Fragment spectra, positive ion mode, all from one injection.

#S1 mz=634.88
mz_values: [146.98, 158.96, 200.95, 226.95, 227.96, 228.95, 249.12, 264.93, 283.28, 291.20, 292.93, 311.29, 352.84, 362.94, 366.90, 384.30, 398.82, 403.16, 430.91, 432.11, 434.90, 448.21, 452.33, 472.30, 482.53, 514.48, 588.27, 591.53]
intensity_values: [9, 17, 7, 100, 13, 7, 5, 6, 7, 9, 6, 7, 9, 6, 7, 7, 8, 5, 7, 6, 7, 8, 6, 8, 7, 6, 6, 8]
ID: Reads as inorganic or metal-containing ion. This scan alone may not settle the call. Elutes at 9.6 min.

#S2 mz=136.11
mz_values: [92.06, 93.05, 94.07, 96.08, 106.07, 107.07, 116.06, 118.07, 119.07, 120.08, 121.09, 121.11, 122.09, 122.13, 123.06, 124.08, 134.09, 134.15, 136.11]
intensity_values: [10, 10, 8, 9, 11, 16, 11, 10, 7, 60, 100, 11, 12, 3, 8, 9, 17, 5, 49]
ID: Best ion formula, uncertain: C9H14N+. This scan alone may not settle the call. Elutes at 9.6 min.

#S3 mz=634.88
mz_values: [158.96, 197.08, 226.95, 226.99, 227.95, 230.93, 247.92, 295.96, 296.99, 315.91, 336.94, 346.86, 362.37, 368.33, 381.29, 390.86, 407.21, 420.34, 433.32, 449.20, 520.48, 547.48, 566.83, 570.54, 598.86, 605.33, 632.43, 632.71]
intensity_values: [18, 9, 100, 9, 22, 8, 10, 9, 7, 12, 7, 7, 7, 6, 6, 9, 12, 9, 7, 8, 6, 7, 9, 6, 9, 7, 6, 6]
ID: Reads as inorganic or metal-containing ion. This scan alone may not settle the call. Elutes at 9.7 min.

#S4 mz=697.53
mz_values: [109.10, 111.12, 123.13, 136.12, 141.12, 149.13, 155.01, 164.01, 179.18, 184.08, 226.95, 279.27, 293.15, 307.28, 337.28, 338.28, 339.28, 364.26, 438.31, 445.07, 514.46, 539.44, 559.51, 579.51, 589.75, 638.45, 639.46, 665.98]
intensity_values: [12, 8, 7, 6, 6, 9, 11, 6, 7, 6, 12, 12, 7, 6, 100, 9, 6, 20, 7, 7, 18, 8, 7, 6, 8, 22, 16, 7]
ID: A weak lead: SM 32:1;O2, C37H75N2O6P, [M+Na]+. Another ion of the same compound would help confirm this. Elutes at 9.8 min.

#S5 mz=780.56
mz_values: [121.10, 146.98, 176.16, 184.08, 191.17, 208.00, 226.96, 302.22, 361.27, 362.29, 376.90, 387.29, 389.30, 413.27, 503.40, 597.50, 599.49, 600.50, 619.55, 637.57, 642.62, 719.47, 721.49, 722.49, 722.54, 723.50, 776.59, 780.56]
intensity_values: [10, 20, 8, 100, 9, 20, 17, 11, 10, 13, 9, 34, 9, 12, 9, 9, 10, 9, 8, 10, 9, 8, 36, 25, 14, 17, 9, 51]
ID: A weak lead: PC 36:5, C44H78NO8P, [M+H]+. Elutes at 9.9 min.

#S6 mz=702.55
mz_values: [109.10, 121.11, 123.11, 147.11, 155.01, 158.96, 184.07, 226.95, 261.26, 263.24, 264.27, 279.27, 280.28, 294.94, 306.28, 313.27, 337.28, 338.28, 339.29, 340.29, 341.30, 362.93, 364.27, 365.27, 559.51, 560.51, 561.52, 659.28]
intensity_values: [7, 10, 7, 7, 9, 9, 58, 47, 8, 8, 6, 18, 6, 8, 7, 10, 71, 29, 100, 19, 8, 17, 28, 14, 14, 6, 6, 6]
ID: Best ion formula, uncertain: C39H77NO7P+. Likely class: Glycerophospholipids. This scan alone may not settle the call. Elutes at 10.0 min.

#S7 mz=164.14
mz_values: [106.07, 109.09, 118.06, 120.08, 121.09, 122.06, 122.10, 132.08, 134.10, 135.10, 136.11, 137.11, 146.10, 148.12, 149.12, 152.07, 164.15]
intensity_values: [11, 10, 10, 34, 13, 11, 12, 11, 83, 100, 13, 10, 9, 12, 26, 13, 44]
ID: Ion C11H18N+, likely [M+H]+ of C11H17N; structure open. Elutes at 10.0 min.

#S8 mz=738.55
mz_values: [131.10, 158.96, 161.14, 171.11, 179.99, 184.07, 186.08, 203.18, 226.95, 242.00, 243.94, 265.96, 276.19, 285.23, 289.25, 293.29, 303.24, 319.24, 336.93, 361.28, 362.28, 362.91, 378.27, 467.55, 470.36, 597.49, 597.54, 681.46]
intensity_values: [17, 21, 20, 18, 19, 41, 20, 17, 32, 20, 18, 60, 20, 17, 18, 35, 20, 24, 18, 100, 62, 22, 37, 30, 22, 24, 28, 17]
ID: Best ion formula, uncertain: C42H77NO7P+. This scan alone may not settle the call. Elutes at 10.0 min.

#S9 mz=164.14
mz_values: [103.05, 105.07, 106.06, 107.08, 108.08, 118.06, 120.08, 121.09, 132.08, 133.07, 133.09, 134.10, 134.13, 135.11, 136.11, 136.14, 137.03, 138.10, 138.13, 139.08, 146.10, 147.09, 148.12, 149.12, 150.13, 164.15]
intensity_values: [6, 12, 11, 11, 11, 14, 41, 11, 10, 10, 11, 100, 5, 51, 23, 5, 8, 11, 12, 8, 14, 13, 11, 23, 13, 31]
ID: Ion C11H18N+, likely [M+H]+ of C11H17N; structure open. Likely class: Pyridines and derivatives. This scan alone may not settle the call. Elutes at 10.0 min.

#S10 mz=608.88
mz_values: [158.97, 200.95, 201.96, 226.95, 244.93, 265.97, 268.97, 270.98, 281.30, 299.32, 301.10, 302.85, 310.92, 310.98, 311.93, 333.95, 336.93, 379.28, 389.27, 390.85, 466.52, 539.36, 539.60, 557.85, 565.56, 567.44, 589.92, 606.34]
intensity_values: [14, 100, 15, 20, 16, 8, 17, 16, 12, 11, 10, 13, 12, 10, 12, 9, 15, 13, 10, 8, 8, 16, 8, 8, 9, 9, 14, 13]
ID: Reads as inorganic or metal-containing ion. Elutes at 10.0 min.

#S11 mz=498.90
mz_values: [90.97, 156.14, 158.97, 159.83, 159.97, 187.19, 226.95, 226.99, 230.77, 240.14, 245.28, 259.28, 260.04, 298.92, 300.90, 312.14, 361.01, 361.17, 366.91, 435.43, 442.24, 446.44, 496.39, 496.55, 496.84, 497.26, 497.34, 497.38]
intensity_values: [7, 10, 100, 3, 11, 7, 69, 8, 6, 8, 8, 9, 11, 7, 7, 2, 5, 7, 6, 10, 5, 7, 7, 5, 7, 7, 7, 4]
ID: Reads as inorganic or metal-containing ion. This scan alone may not settle the call. Elutes at 10.1 min.

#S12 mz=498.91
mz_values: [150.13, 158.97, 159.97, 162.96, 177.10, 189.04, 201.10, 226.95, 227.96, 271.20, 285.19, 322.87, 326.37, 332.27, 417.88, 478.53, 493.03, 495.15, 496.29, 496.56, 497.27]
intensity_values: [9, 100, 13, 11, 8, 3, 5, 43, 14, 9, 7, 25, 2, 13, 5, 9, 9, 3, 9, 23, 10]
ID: Reads as inorganic or metal-containing ion. This scan alone may not settle the call. Elutes at 10.1 min.

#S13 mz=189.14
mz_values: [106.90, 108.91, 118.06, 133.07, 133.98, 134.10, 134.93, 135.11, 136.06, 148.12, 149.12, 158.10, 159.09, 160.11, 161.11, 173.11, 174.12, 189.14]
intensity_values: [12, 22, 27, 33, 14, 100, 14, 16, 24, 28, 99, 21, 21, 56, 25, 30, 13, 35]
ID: Ion formula C12H17N2+; adduct and structure open. Elutes at 10.2 min.

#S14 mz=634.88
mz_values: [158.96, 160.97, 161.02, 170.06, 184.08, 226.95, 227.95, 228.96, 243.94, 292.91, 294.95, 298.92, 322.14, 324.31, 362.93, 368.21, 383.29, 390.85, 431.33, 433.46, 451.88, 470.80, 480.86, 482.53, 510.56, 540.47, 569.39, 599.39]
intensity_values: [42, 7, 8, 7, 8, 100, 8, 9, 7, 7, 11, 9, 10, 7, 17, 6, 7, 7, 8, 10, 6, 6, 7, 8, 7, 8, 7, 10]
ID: Reads as inorganic or metal-containing ion. This scan alone may not settle the call. Elutes at 10.2 min.

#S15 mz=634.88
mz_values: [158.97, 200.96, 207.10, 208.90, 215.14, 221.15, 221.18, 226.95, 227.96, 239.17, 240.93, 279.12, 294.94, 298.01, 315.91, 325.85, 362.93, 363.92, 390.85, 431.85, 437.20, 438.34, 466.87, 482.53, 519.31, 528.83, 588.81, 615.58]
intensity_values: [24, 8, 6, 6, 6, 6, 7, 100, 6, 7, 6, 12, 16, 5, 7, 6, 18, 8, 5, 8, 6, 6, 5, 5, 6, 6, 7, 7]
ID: Reads as inorganic or metal-containing ion. Elutes at 10.3 min.

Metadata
Source: Homo sapiens
MS platform: maXis
Preparation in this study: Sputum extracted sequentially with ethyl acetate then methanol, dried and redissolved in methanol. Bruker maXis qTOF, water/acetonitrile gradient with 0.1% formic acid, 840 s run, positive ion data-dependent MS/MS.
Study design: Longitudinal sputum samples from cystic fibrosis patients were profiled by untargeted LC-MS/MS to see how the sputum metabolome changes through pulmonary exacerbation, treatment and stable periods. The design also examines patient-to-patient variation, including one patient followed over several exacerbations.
Sample: extract: ethyl acetate then methanol; method: Bruker maXis qTOF, positive mode, LC-MS/MS; clinical group: cystic fibrosis; material: sputum
Title: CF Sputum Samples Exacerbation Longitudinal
Tags: cystic fibrosis, sputum
